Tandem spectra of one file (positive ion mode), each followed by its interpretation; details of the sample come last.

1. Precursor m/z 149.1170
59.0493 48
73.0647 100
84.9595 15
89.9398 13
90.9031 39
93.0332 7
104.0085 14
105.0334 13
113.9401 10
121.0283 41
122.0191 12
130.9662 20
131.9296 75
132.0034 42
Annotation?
C7H17O3+; most likely C7H16O3 as [M+H]+. No structure assigned. Observed at 129 s.

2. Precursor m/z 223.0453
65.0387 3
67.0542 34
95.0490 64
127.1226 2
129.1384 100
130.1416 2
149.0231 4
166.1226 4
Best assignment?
Tentative composition C7H11O8+. A better scan would help confirm this. Observed at 134 s.

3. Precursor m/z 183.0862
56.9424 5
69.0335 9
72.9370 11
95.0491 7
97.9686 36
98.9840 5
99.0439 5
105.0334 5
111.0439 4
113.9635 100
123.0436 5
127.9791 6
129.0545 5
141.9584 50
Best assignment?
Composition C6H15O6+; not identified further. Some main peaks are unassigned, so the spectrum may be mixed. Observed at 135 s.

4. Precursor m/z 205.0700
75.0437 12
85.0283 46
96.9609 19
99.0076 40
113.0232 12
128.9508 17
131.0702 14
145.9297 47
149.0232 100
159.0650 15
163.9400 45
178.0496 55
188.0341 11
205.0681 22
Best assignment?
Losses from the precursor: CH2O2 to 159.0650, C2H2O3 to 131.0702. By mass alone: 159.0650 C7H11O4+, 131.0702 C6H11O3+, 113.0232 C5H5O3+, 99.0076 C4H3O3+, 85.0283 C4H5O2+, 75.0437 C3H7O2+. No confident formula. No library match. Observed at 129 s.

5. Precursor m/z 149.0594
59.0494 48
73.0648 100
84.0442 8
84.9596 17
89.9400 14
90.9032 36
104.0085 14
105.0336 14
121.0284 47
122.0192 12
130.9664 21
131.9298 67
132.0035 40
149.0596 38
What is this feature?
Composition C9H9O2+; not identified further. Observed at 130 s.

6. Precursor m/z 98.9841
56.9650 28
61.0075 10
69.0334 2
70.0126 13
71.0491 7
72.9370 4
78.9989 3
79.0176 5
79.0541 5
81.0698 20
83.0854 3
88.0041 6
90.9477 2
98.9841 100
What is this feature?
No confident formula. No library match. Observed at 132 s.

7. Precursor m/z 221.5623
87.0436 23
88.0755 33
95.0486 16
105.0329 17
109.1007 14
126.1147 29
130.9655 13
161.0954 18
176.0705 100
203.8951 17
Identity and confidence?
Likely inorganic or metal-containing ion. A better scan would help confirm this. Estimated probability 0.75. Observed at 129 s.

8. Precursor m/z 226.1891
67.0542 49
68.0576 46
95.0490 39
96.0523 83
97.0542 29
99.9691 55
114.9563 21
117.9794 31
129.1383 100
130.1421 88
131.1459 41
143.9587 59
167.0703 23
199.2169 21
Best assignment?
By mass alone: 129.1383 C7H17N2+. No confident formula. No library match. Observed at 132 s.

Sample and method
Organisms in the study include: Aspergillaceae sp., Meruliaceae sp.
Instrument: Q Exactive Plus
Sample metadata: extract: ethanol swab extract; material: surface swab of wetted wood coupon (microbial growth); method: reverse phase LC-MS/MS, Q Exactive Plus
Title: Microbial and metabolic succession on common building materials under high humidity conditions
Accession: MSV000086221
